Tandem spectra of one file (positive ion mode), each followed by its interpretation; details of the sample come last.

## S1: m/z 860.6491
(361.287,2.5)  (387.303,20.4) [C29H39+]  (446.386,2.1)  (472.391,2.5)  (474.392,100.0) [C30H52NO3+]  (475.087,3.7)  (500.421,21.0) [C29H59NO3P+]  (719.713,8.3)  (842.752,15.5)
-> Ion formula C51H91NO7P+; adduct and structure open. A better scan would help confirm this. tR 64.3 min.

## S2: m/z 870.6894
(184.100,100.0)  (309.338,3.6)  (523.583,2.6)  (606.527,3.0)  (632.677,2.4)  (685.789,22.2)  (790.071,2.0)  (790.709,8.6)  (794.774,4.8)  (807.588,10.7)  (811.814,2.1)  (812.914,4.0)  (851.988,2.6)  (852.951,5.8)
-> Tentative composition C50H97NO8P+. A better scan would help confirm this. tR 64.5 min.

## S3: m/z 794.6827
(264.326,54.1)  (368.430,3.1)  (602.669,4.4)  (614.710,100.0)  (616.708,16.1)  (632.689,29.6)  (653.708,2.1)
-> Ion formula C48H92NO7+; adduct and structure open. A better scan would help confirm this. Some main peaks are unassigned, so the spectrum may be mixed. tR 64.5 min.

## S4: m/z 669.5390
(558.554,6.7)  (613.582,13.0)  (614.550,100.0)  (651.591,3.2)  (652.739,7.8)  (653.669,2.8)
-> Likely inorganic or metal-containing ion. tR 64.9 min.

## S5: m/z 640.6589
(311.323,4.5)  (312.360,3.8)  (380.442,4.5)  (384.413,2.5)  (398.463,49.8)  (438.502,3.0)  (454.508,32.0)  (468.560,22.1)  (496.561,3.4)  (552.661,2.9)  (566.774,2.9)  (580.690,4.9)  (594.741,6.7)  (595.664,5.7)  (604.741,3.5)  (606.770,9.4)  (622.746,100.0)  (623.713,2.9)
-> Likely inorganic or metal-containing ion. tR 64.9 min.

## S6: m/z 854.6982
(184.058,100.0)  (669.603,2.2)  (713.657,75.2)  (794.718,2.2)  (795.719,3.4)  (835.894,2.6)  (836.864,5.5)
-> Tentative composition C50H97NO7P+. A better scan would help confirm this. tR 65.6 min.

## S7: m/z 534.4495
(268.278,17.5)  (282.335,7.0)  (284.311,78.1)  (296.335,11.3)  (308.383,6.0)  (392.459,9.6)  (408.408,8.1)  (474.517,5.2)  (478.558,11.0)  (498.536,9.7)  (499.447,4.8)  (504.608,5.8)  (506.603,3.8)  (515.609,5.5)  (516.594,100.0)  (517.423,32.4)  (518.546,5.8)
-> Tentative composition C33H60NO4+. tR 66.0 min.

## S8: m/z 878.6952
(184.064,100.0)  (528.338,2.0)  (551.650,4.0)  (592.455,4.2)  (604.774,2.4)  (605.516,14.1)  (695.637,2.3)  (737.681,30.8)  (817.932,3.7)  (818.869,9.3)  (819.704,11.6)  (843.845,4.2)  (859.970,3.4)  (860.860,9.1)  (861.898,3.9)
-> Probably PC O-42:2, C50H98NO7P, as [M+Na]+. This ion alone may not settle the call. tR 66.0 min.

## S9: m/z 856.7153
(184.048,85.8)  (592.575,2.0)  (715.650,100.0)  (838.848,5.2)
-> Tentative composition C50H99NO7P+. A better scan would help confirm this. tR 66.2 min.

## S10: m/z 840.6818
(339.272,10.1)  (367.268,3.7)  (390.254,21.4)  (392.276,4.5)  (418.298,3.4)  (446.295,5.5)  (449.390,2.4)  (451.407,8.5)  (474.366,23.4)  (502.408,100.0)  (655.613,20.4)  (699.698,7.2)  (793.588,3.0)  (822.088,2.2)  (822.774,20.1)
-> Ion formula C49H95NO7P+; adduct and structure open. A better scan would help confirm this. tR 67.5 min.

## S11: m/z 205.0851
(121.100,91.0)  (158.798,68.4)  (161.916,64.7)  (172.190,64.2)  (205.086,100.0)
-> Tentative composition C12H13O3+. tR 69.7 min.

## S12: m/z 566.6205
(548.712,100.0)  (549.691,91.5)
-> Likely inorganic or metal-containing ion. tR 70.5 min.

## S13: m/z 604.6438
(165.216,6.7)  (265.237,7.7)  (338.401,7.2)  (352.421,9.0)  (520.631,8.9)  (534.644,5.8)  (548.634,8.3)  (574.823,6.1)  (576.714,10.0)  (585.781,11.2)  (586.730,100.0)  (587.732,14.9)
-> Likely inorganic or metal-containing ion. tR 70.7 min.

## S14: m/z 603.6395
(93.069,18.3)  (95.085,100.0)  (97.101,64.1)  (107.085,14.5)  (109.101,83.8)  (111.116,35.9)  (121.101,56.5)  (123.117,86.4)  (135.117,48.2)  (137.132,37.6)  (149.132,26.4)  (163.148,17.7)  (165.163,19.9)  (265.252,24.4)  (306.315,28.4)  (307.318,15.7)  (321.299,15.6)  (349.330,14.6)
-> Fragments with one fitting formula: 165.163 C12H21+, 163.148 C12H19+, 149.132 C11H17+, 137.132 C10H17+, 135.117 C10H15+, 123.117 C9H15+, 121.101 C9H13+, 111.116 C8H15+, 109.101 C8H13+, 107.085 C8H11+, 97.101 C7H13+, 95.085 C7H11+, 93.069 C7H9+. Formula candidates: C42H83O+ 0.43. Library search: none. tR 70.8 min.

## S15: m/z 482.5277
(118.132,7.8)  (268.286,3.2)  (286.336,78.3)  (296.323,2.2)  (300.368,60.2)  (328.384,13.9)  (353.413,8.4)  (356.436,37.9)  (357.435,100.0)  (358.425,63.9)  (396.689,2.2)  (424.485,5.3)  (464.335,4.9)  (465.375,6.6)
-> Ion formula C32H68NO+; adduct and structure open. A better scan would help confirm this. Some main peaks are unassigned, so the spectrum may be mixed. tR 71.6 min.

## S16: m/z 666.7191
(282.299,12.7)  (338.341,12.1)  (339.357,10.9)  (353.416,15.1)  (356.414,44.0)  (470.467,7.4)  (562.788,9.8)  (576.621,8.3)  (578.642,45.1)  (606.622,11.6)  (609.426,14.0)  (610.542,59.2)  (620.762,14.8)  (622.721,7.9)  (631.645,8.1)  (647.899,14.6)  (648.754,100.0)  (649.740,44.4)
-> Likely inorganic or metal-containing ion. tR 72.1 min.

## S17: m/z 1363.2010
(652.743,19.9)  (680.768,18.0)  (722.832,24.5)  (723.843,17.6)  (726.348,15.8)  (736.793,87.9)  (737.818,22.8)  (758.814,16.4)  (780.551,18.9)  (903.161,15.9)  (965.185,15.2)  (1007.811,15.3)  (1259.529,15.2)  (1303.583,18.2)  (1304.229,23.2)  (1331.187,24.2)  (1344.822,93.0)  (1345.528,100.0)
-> Tentative composition C94H156NO4+. This ion alone may not settle the call. tR 72.9 min.

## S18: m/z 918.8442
(549.488,2.6)  (563.535,18.0) [C37H71O3+]  (577.577,21.0)  (591.596,73.7)  (593.587,3.5)  (603.614,15.4)  (605.605,70.6)  (617.651,50.6)  (619.603,100.0) [C41H79O3+]  (631.623,23.0)  (633.627,19.6)  (645.635,35.6)  (647.615,9.9)  (659.666,18.2) [C45H87O2+]  (673.670,4.1)  (884.009,2.4)  (901.279,6.4)  (901.925,37.3)
-> Ion formula C58H112NO6+; adduct and structure open. A better scan would help confirm this. tR 73.1 min.

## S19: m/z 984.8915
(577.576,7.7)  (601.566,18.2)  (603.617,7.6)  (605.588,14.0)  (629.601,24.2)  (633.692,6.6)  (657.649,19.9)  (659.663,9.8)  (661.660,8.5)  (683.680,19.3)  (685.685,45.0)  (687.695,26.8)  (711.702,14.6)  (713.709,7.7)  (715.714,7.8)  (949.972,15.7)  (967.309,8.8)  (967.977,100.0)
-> Tentative composition C63H118NO6+. tR 73.5 min.

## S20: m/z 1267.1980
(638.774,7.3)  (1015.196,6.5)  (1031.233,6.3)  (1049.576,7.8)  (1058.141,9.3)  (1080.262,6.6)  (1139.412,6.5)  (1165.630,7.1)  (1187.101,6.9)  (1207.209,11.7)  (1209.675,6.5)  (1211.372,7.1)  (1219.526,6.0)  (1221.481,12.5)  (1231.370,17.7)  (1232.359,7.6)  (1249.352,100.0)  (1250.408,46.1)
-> Tentative composition C86H156NO4+. This ion alone may not settle the call. Some main peaks are unassigned, so the spectrum may be mixed. tR 74.2 min.

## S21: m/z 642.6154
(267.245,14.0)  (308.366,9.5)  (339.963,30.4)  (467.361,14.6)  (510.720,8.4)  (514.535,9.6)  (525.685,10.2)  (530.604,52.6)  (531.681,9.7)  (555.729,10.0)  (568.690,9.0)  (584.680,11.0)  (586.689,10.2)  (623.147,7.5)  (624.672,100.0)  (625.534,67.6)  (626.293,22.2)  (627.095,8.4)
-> Tentative composition C43H80NO2+. tR 74.2 min.

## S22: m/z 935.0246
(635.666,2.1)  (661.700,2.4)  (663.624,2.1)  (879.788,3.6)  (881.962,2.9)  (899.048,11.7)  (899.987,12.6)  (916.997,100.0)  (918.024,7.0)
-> Precursor loses H2O + NH3 to 899.987, HCl to 899.048. Formula: undetermined. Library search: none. tR 74.5 min.

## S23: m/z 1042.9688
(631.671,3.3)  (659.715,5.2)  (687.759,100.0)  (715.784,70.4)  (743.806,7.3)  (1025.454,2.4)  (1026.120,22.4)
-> Tentative composition C67H128NO6+. A better scan would help confirm this. tR 74.9 min.

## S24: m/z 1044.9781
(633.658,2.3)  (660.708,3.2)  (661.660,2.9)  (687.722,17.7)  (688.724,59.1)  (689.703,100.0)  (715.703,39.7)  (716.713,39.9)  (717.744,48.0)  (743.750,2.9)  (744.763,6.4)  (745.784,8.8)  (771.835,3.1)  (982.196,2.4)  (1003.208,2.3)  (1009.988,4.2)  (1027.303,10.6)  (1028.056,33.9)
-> Ion formula C67H128NO6+; adduct and structure open. What was isolated is the M+2 isotope of that ion. tR 75.0 min.

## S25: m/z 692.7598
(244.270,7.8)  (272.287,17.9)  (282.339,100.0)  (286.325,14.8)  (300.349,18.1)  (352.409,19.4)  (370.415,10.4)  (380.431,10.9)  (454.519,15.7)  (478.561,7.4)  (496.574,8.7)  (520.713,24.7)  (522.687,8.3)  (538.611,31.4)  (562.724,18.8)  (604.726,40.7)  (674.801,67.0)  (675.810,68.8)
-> Likely inorganic or metal-containing ion. tR 75.7 min.

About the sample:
Organism: Homo sapiens
MS platform: LTQ Orbitrap Velos
Material: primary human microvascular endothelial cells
Extract: MPLEx chloroform phase (lipids)
Treatment: icMERS-CoV infection
Method: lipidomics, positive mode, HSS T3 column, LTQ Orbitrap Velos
Time: 12 h
Dataset: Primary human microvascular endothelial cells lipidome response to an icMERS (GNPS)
